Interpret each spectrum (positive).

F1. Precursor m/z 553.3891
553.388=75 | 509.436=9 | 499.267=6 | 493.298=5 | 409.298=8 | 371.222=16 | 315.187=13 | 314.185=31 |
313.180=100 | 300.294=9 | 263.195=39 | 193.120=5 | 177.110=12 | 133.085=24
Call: Best ion formula, uncertain: C30H58NaO5S+. It comes off at 616 s.

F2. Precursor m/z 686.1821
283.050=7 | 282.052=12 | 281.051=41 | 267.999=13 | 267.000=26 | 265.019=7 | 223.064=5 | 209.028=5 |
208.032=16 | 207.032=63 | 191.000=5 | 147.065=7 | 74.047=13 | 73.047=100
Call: Reads as siloxane background ion. It comes off at 627 s.

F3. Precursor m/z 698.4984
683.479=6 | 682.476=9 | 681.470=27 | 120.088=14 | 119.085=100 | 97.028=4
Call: C42H68NO7+; most likely C42H64O7 as [M+NH4]+. No structure assigned. It comes off at 633 s.
Peak formulas, by exact mass: 119.085 = C9H11+ | 681.470 = C42H65O7+ loss of NH3
Possible structures for C42H64O7 [M+NH4]+ (probability): CCCCCCCCCCCCCCCCCC(=O)OCC(O)C1OC(c2ccc(C)c(C)c2)OC2COC(c3ccc(C)c(C)c3)OC21 0.33 | not listed 0.67

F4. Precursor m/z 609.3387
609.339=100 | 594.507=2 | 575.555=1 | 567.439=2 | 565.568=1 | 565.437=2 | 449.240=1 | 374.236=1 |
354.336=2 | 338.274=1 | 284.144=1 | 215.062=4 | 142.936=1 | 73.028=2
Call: Ion formula C34H50NaO8+; adduct and structure open. This ion alone may not settle the call. It comes off at 637 s.

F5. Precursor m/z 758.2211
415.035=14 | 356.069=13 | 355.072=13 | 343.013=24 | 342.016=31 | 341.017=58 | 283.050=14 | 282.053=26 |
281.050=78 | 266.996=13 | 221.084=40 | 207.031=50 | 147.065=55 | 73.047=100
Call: Unknown. It comes off at 638 s.

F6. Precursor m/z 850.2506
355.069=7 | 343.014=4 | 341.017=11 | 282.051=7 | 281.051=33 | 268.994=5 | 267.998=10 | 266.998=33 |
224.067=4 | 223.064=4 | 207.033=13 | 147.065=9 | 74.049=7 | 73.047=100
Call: Reads as siloxane background ion. It comes off at 642 s.

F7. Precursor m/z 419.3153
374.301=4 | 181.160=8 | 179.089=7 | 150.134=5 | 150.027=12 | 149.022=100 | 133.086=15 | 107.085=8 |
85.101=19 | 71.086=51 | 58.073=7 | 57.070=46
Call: Ion formula C26H43O4+; adduct and structure open. A better scan would help confirm this. It comes off at 646 s.
Peak formulas, by exact mass: 57.070 = C4H9+ | 71.086 = C5H11+ | 85.101 = C6H13+ | 107.085 = C8H11+
Possible structures for C26H42O4 [M+H]+ (probability): Diisononyl phthalate, CC(C)CCCCCCOC(=O)c1ccccc1C(=O)OCCCCCCC(C)C 0.23 | CC(C)CCCCCCCCOC(=O)c1ccccc1C(=O)OCCCCC(C)C 0.05 | Octyl decyl phthalate, CCCCCCCCCCOC(=O)c1ccccc1C(=O)OCCCCCCCC 0.05 | bis(4,5,5-trimethylhexyl) benzene-1,2-dicarboxylate, CC(CCCOC(=O)c1ccccc1C(=O)OCCCC(C)C(C)(C)C)C(C)(C)C 0.04 | Dinonyl phthalate, CCCCCCCCCOC(=O)c1ccccc1C(=O)OCCCCCCCCC 0.04 | not listed 0.59

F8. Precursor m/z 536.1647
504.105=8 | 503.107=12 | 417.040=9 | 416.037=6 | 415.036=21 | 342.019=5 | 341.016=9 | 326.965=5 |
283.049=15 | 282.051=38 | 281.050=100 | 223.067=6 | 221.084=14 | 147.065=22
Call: Reads as siloxane background ion. It comes off at 649 s.

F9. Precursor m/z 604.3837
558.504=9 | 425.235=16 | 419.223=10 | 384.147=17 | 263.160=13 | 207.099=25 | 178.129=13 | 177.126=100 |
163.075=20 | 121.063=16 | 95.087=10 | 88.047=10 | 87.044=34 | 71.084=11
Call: [M+NH4]+ of C34H50O8; best candidate, uncertain: Cc1cc(CCC(=O)OCCOCCOCCOC(=O)CCc2cc(C)c(O)c(C(C)(C)C)c2)cc(C(C)(C)C)c1O. Class: Benzene and substituted derivatives. A better scan would help confirm this. It comes off at 651 s.
Peak formulas, by exact mass: 87.044 = C4H7O2+ | 163.075 = C10H11O2+ | 177.126 = C12H17O+
Possible structures for C34H50O8 [M+NH4]+ (probability): Cc1cc(CCC(=O)OCCOCCOCCOC(=O)CCc2cc(C)c(O)c(C(C)(C)C)c2)cc(C(C)(C)C)c1O 0.57 | Cc1c(CCC(=O)OCCOCCOCCOC(=O)CCc2ccc(O)c(C(C)(C)C)c2C)ccc(O)c1C(C)(C)C 0.03 | not listed 0.40

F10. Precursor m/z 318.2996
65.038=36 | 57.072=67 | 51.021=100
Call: Best ion formula, uncertain: C18H40NO3+. Some main peaks are unassigned, so the spectrum may be mixed. It comes off at 655 s.

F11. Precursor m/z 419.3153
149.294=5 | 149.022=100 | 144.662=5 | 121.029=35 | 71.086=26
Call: Tentatively Diisononyl phthalate, CC(C)CCCCCCOC(=O)c1ccccc1C(=O)OCCCCCCC(C)C or a related isomer (C26H42O4, [M+H]+). It comes off at 661 s.
Peak formulas, by exact mass: 71.086 = C5H11+ | 121.029 = C7H5O2+ | 149.022 = C8H5O3+
Possible structures for C26H42O4 [M+H]+ (probability): Diisononyl phthalate, CC(C)CCCCCCOC(=O)c1ccccc1C(=O)OCCCCCCC(C)C 0.37 | Octyl decyl phthalate, CCCCCCCCCCOC(=O)c1ccccc1C(=O)OCCCCCCCC 0.06 | Dinonyl phthalate, CCCCCCCCCOC(=O)c1ccccc1C(=O)OCCCCCCCCC 0.05 | CCCCCCCCCOC(=O)c1ccccc1C(=O)OCCC(C)CC(C)(C)C 0.05 | CC(C)CCCCCCCCCCCOC(=O)c1ccccc1C(=O)OCC(C)C 0.04 | not listed 0.43

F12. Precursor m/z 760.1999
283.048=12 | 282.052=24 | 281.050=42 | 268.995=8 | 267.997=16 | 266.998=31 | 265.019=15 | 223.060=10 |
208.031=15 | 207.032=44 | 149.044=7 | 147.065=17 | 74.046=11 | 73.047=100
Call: Reads as siloxane background ion. It comes off at 674 s.

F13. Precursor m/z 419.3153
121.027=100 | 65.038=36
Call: Ion formula C26H43O4+; adduct and structure open. A better scan would help confirm this. It comes off at 681 s.

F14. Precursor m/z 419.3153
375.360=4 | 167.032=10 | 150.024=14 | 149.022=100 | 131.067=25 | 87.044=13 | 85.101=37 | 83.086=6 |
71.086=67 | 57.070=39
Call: C26H43O4+; most likely C26H42O4 as [M+H]+. No structure assigned. A better scan would help confirm this. It comes off at 687 s.
Peak formulas, by exact mass: 57.070 = C4H9+ | 71.086 = C5H11+ | 83.086 = C6H11+ | 85.101 = C6H13+ | 87.044 = C4H7O2+
Possible structures for C26H42O4 [M+H]+ (probability): CC(C)CCCCCCCOC(=O)c1ccccc1C(=O)OCCCCCC(C)C 0.10 | Bis(3,5,5-trimethylhexyl) phthalate, CC(CCOC(=O)c1ccccc1C(=O)OCCC(C)CC(C)(C)C)CC(C)(C)C 0.09 | Octyl decyl phthalate, CCCCCCCCCCOC(=O)c1ccccc1C(=O)OCCCCCCCC 0.06 | bis(2,4-dimethylheptyl) benzene-1,2-dicarboxylate, CCCC(C)CC(C)COC(=O)c1ccccc1C(=O)OCC(C)CC(C)CCC 0.05 | not listed 0.70

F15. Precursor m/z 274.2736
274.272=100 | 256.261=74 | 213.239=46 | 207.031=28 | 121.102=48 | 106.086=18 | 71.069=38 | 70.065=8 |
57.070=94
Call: Tentatively Lauryldiethanolamine, CCCCCCCCCCCCN(CCO)CCO or a related isomer (C16H35NO2, [M+H]+). It comes off at 693 s.

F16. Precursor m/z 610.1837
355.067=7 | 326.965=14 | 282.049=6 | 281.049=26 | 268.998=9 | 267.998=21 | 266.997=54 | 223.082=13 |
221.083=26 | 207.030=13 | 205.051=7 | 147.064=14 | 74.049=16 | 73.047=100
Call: Reads as siloxane background ion. It comes off at 704 s.

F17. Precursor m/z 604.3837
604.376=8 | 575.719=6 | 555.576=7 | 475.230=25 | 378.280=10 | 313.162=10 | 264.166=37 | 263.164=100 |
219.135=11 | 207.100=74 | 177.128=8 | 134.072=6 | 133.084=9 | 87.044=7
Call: Likely Cc1cc(CCC(=O)OCCOCCOCCOC(=O)CCc2cc(C)c(O)c(C(C)(C)C)c2)cc(C(C)(C)C)c1O (C34H50O8, [M+NH4]+). It comes off at 705 s.
Peak formulas, by exact mass: 87.044 = C4H7O2+ | 177.128 = C12H17O+ (piece *Cc1cc(C)c(O)c(C(C)(C)C)c1) | 207.100 = C12H15O3+ | 263.164 = C16H23O3+ (piece *CCOC(=O)CCc1cc(C)c(O)c(C(C)(C)C)c1) | 378.280 = C26H36NO+ | 475.230 = C26H35O8+ loss of C8H19N
Possible structures for C34H50O8 [M+NH4]+ (probability): Cc1cc(CCC(=O)OCCOCCOCCOC(=O)CCc2cc(C)c(O)c(C(C)(C)C)c2)cc(C(C)(C)C)c1O 0.72 | Cc1cc(O)c(C(C)(C)C)cc1CCC(=O)OCCOCCOCCOC(=O)CCc1cc(C(C)(C)C)c(O)cc1C 0.05 | not listed 0.23

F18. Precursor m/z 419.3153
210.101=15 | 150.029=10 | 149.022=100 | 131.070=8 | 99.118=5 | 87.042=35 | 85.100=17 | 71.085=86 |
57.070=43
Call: Ion formula C26H43O4+; adduct and structure open. A better scan would help confirm this. It comes off at 712 s.

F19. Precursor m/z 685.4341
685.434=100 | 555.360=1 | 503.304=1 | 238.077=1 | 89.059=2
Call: C42H63NaO4P+; most likely C42H63O4P as [M+Na]+. No structure assigned. This ion alone may not settle the call. It comes off at 715 s.
Peak formulas, by exact mass: 238.077 = C19H10+• | 685.434 = C42H63NaO4P+ precursor

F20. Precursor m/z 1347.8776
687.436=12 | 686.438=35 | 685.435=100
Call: Best ion formula, uncertain: C84H126NaO8P2+. This ion alone may not settle the call. Some main peaks are unassigned, so the spectrum may be mixed. It comes off at 717 s.

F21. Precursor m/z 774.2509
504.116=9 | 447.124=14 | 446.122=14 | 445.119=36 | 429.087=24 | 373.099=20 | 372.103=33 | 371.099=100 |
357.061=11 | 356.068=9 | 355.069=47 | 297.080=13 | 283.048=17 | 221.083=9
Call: Reads as siloxane background ion. A better scan would help confirm this. It comes off at 725 s.

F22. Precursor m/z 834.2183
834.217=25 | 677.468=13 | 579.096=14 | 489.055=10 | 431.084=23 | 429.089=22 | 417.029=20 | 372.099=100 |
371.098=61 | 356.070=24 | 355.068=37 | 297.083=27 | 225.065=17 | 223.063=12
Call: Reads as siloxane background ion. A better scan would help confirm this. It comes off at 739 s.

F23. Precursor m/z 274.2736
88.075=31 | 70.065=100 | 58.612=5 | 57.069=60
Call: Ion formula C16H36NO2+; adduct and structure open. Class: Organonitrogen compounds. It comes off at 745 s.
Peak formulas, by exact mass: 57.069 = C4H9+ | 70.065 = C4H8N+ | 88.075 = C4H10NO+ loss of C12H26O
Possible structures (probability): Lauryldiethanolamine, CCCCCCCCCCCCN(CCO)CCO as [M+H]+ 0.17 | 2-[2-ethyldecyl(2-hydroxyethyl)amino]ethanol, CCCCCCCCC(CC)CN(CCO)CCO as [M+H]+ 0.05 | Palmitic acid, CCCCCCCCCCCCCCCC(=O)O as [M+NH4]+ 0.04 | not listed 0.74

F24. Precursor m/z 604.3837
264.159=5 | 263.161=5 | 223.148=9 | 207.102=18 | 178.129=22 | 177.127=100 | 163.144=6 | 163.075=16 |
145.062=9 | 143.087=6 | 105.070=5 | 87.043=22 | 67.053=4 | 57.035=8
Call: Likely Cc1cc(CCC(=O)OCCOCCOCCOC(=O)CCc2cc(C)c(O)c(C(C)(C)C)c2)cc(C(C)(C)C)c1O (C34H50O8, [M+NH4]+). It comes off at 747 s.
Peak formulas, by exact mass: 87.043 = C4H7O2+ | 105.070 = C8H9+ | 163.075 = C10H11O2+ | 177.127 = C12H17O+ (piece *Cc1cc(C)c(O)c(C(C)(C)C)c1) | 207.102 = C12H15O3+ | 223.148 = C17H19+ | 264.159 = C15H22NO3+
Possible structures for C34H50O8 [M+NH4]+ (probability): Cc1cc(CCC(=O)OCCOCCOCCOC(=O)CCc2cc(C)c(O)c(C(C)(C)C)c2)cc(C(C)(C)C)c1O 0.81 | not listed 0.19

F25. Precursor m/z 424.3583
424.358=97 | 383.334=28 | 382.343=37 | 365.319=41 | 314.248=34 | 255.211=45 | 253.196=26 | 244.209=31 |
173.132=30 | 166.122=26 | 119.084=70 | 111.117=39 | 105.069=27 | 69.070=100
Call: Low-mass fragments fit 173.132 C13H17+, 111.117 C8H15+, 105.069 C8H9+, 69.070 C5H9+. It comes off at 752 s.

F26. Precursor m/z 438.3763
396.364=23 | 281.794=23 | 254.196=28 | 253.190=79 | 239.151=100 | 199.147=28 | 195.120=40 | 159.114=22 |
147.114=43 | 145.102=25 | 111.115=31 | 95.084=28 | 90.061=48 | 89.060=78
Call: Low-mass fragments fit 145.102 C11H13+, 89.060 C4H9O2+. It comes off at 755 s.

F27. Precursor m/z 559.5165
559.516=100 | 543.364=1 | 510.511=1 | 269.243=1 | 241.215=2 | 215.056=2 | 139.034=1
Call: Best ion formula, uncertain: C34H68N2NaO2+. This ion alone may not settle the call. It comes off at 764 s.

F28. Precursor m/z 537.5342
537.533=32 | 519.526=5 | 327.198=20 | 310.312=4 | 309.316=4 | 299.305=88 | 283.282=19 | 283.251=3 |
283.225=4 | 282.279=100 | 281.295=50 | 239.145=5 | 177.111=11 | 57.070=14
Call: Tentatively N-[2-(hexadecanoylamino)ethyl]hexadecanamide, CCCCCCCCCCCCCCCC(=O)NCCNC(=O)CCCCCCCCCCCCCCC or a related isomer (C34H68N2O2, [M+H]+). It comes off at 768 s.
Peak formulas, by exact mass: 57.070 = C4H9+ | 281.295 = C18H37N2+ | 282.279 = C18H36NO+ | 299.305 = C18H39N2O+ | 519.526 = C34H67N2O+ loss of H2O | 537.533 = C34H69N2O2+ precursor
Possible structures for C34H68N2O2 [M+H]+ (probability): N-[2-(hexadecanoylamino)ethyl]hexadecanamide, CCCCCCCCCCCCCCCC(=O)NCCNC(=O)CCCCCCCCCCCCCCC 0.65 | not listed 0.35

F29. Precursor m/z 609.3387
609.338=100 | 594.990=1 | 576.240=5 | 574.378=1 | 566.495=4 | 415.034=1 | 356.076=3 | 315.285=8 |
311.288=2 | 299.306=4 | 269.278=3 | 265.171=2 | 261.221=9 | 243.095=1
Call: Best ion formula, uncertain: C34H50NaO8+. A better scan would help confirm this. It comes off at 775 s.

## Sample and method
Species: Tunicata
Mass spectrometer: 6545 Q-TOF LC/MS
Preparation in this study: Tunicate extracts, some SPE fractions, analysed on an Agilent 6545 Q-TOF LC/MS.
Method: Agilent 6545 Q-TOF LC/MS
Material: tunicate
Project: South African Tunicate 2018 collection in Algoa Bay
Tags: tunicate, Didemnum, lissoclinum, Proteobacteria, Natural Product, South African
